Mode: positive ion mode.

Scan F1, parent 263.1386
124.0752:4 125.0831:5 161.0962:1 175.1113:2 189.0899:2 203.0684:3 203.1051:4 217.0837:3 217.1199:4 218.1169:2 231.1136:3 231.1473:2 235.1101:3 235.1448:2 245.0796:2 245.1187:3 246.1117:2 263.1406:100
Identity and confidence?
Losses from the precursor: NH3 to 246.1117, CH3NO to 218.1169. Low-mass fragments fit 124.0752 C7H10NO+. RT = 4.1 min

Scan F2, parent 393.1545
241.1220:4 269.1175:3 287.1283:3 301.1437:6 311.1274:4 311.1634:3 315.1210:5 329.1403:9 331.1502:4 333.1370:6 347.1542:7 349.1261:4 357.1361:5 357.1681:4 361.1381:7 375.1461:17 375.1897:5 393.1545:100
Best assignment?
Tentative composition C20H25O8+. This ion alone may not settle the call. RT = 4.1 min

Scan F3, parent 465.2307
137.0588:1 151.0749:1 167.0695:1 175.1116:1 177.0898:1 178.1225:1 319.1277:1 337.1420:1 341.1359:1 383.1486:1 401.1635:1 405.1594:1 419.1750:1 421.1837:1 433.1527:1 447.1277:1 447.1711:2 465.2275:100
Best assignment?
Low-mass fragments fit 151.0749 C9H11O2+. RT = 4.1 min

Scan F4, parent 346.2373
190.1219:1[C12H16NO+ loss of C9H16O2] 245.1766:3[C16H23NO+•] 246.1799:1 328.1280:1 329.1405:1 346.2351:100[C21H32NO3+ (precursor)]
What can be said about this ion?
Tentative composition C21H32NO3+. RT = 4.1 min

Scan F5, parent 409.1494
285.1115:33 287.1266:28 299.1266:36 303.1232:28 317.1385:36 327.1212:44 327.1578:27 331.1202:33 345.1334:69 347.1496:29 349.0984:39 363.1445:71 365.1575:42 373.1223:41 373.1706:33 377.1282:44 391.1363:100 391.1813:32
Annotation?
Losses from the precursor: H2O to 391.1363, HCl to 373.1706, CO2 to 365.1575. RT = 4.2 min

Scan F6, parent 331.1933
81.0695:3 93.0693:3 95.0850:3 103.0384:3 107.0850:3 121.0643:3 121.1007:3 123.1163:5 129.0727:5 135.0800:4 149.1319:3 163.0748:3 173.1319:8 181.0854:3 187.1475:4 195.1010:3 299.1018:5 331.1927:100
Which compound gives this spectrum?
Low-mass fragments fit 173.1319 C13H17+, 149.1319 C11H17+, 123.1163 C9H15+, 121.1007 C9H13+, 121.0643 C8H9O+, 107.0850 C8H11+, 103.0384 C4H7O3+, 95.0850 C7H11+, 93.0693 C7H9+, 81.0695 C6H9+. RT = 4.2 min

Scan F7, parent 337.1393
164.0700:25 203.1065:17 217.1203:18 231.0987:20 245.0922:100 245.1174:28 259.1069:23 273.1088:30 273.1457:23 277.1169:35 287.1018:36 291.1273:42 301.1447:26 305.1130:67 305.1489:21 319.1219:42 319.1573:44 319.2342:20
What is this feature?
The ion is C16H21N2O6+. This scan alone may not settle the call. RT = 4.3 min

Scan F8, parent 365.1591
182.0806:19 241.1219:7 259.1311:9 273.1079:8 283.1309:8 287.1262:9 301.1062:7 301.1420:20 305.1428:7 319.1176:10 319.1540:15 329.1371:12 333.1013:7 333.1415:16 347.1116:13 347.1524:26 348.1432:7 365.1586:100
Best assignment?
The ion is C19H25O7+. This scan alone may not settle the call. RT = 4.3 min

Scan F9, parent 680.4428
87.0435:13[C4H7O2+] 89.0592:98[C4H9O2+] 107.0693:8[C4H11O3+] 131.0706:6[C6H11O3+] 133.0854:100[C6H13O3+] 175.0967:4 177.1115:23[C8H17O4+]
What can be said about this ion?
C30H66NO15+; most likely C30H62O15 as [M+NH4]+. No structure assigned. RT = 4.3 min.
Chance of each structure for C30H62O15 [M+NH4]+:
  0.43 CCOCCOCCOCCOCCOCCOCCOCCOCCOCCOCCOCCOCCOCCOCCO
  0.17 OCCOCCOCCOCCOCCOCCOCCCCOCCOCCOCCOCCOCCOCCOCCO
  0.40 not listed

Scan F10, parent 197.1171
107.0849:5[C8H11+ loss of C3H6O3] 133.1006:5[C10H13+ loss of CH2O2 + H2O] 135.1162:21[C10H15+ loss of CH2O3] 137.0955:2[C9H13O+ loss of C2H4O2] 151.1109:2[C10H15O+ loss of CH2O2] 161.0955:9[C11H13O+ loss of 2 H2O] 163.0536:2 169.1005:3 173.0380:2 177.0330:2 179.1060:56[C11H15O2+ loss of H2O] 185.0378:5 187.0535:6 191.0483:4 197.1167:100[C11H17O3+ (precursor)]
Annotation?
Tentatively Loliolide, CC1(C)CC(O)CC2(C)OC(=O)C=C12 or a related isomer (C11H16O3, [M+H]+). RT = 4.3 min.
Chance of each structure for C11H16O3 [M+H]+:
  0.41 Loliolide, CC1(C)CC(O)CC2(C)OC(=O)C=C12
  0.59 not listed

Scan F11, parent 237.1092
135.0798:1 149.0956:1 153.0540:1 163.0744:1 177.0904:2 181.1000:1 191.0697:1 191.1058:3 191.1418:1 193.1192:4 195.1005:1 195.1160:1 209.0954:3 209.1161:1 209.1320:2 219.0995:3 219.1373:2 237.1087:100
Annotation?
Tentative composition C11H18NaO4+. RT = 4.3 min

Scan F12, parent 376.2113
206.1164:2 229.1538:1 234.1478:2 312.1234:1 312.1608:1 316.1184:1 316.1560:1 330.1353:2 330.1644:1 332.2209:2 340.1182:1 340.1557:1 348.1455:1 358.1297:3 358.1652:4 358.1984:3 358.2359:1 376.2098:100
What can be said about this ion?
Reads as metal adduct ion. RT = 4.4 min

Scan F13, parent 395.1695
229.1218:8[C15H17O2+ loss of C5H10O6] 271.1310:8[C17H19O3+ loss of C3H8O5] 289.1422:7[C17H21O4+ loss of C3H6O4] 303.1223:8[C17H19O5+ loss of C3H8O3] 313.1415:11[C19H21O4+ loss of CH6O4] 317.1005:7[C17H17O6+ loss of C3H10O2] 317.1381:10 331.1173:9 331.1528:15[C19H23O5+ loss of CH2O2 + H2O] 333.1294:7 349.1273:9[C18H21O7+ loss of C2H6O] 349.1749:7 359.1497:10 363.1031:8 363.1578:8 377.1149:13 377.1663:20 395.1692:100[C20H27O8+ (precursor)]
Identity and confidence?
C20H27O8+; most likely C20H26O8 as [M+H]+. No structure assigned. RT = 4.4 min

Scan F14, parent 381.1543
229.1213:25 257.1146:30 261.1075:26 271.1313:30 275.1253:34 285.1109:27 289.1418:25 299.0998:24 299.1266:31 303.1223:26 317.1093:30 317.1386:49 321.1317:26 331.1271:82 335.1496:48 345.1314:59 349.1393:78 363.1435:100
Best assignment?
Losses from the precursor: 2 H2O to 345.1314, C2H4O2 to 321.1317. RT = 4.4 min

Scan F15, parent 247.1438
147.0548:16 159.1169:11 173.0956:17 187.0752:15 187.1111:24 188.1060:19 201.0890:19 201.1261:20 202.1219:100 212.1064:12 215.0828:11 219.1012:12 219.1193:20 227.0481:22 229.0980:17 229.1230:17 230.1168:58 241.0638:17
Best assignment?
Losses from the precursor: NH3 to 230.1168, H2O + NH3 to 212.1064, CH3NO to 202.1219. Tentative formulas, best first: C14H19N2O2+ (48% of fragment height). If right, neutral C14H18N2O2, [M+H]+. Under C14H19N2O2+: peaks explained: 230.1168 C14H16NO2+, 212.1064 C14H14NO+, 202.1219 C13H16NO+, 201.0890 C13H13O2+, 188.1060 C12H14NO+, 187.1111 C13H15O+, 187.0752 C12H11O2+, 173.0956 C12H13O+, 159.1169 C12H15+, 147.0548 C8H7N2O+. RT = 4.4 min

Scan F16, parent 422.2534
138.0887:2 198.1118:7[C10H16NO3+] 216.1720:1 330.1367:1 344.1487:2 344.2208:2[C21H30NO3+ loss of C2H6O3] 348.1816:2 358.1656:2 362.1703:2 362.2310:27[C21H32NO4+ loss of C2H4O2] 376.1794:2 386.1597:2 390.1174:1 390.1536:2 404.1234:2 404.1693:4 404.2431:4 422.2529:100[C23H36NO6+ (precursor)]
Which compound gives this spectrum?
Tentative composition C23H36NO6+. RT = 4.4 min

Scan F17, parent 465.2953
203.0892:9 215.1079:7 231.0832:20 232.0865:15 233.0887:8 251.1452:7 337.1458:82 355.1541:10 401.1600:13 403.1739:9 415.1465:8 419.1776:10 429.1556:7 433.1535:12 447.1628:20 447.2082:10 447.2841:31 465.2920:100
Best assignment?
The ion is C25H41N2O6+. This scan alone may not settle the call. RT = 4.5 min

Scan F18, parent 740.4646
73.0645:6[C4H9O+] 87.0441:18[C4H7O2+] 89.0592:100[C4H9O2+ (*CCOCCO)] 96.8828:6 107.0700:13[C4H11O3+ (*OCCOCCO)] 125.8589:6 133.0854:94[C6H13O3+ (*CCOCCOCCO)] 144.8566:6 174.9949:6 177.1121:19[C8H17O4+ (*CCOCCOCCOCCO)] 193.8837:6 405.1813:7 425.1911:6 442.2355:6 463.9390:6 536.9774:7 537.1894:6 589.0125:6
Annotation?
[M+NH4]+ of C32H66O17, probably HO-PEG16-OH, OCCOCCOCCOCCOCCOCCOCCOCCOCCOCCOCCOCCOCCOCCOCCOCCO. Likely class: Organooxygen compounds. RT = 4.5 min.
Chance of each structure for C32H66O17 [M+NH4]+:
  0.81 HO-PEG16-OH, OCCOCCOCCOCCOCCOCCOCCOCCOCCOCCOCCOCCOCCOCCOCCOCCO
  0.19 not listed

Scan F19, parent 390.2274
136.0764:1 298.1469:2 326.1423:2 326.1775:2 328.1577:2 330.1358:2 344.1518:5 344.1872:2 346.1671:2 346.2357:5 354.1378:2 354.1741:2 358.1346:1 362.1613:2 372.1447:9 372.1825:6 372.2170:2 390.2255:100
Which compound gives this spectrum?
Likely calcium adduct ion: CaC16H36N3O5+. RT = 4.5 min

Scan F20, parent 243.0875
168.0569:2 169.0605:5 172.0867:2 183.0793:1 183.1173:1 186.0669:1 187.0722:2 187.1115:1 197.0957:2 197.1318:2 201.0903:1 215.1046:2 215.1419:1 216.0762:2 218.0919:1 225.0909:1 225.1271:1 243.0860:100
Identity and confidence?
The ion is C12H11N4O2+. This scan alone may not settle the call. RT = 4.6 min

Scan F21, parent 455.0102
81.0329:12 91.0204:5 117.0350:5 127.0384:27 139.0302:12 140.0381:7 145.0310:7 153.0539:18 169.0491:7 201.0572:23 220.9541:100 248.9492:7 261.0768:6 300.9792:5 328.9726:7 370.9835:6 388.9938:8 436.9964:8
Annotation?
Low-mass fragments fit 153.0539 C8H9O3+, 127.0384 C6H7O3+, 81.0329 C5H5O+. RT = 4.6 min

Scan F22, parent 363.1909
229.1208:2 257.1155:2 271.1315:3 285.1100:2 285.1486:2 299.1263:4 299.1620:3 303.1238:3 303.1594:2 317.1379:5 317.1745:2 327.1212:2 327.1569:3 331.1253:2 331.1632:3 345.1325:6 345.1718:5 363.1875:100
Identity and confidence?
Losses from the precursor: CH4O to 331.1632. RT = 4.6 min

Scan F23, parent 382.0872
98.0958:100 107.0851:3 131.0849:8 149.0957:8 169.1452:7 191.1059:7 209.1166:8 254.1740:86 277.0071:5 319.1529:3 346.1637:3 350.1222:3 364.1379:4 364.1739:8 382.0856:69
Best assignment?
Low-mass fragments fit 149.0957 C10H13O+, 131.0849 C10H11+, 98.0958 C6H12N+. RT = 4.6 min

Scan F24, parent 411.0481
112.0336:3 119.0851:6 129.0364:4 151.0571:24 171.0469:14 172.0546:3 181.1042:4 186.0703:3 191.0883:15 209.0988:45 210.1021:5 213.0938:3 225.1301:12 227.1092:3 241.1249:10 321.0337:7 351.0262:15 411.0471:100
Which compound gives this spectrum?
Losses from the precursor: C2H4O2 to 351.0262. Low-mass fragments fit 119.0851 C9H11+. Tentative formulas, best first: C16H20BrN4O2S+ (88% of fragment height). RT = 4.6 min

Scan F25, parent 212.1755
152.1428:9[C10H18N+ loss of CH4N2O] 170.1533:62[C10H20NO+ loss of CH2N2] 212.1749:100[C11H22N3O+ (precursor)]
Which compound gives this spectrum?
C11H22N3O+; most likely C11H21N3O as [M+H]+. No structure assigned. RT = 4.6 min.
Chance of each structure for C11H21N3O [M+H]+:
  0.10 6-epi-monanchorin, CCCCCC1OC2CCC1NC(=N)N2
  0.90 not listed

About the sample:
Source given for the study: environmental samples
Mass spectrometer: LTQ Orbitrap Elite
Sample: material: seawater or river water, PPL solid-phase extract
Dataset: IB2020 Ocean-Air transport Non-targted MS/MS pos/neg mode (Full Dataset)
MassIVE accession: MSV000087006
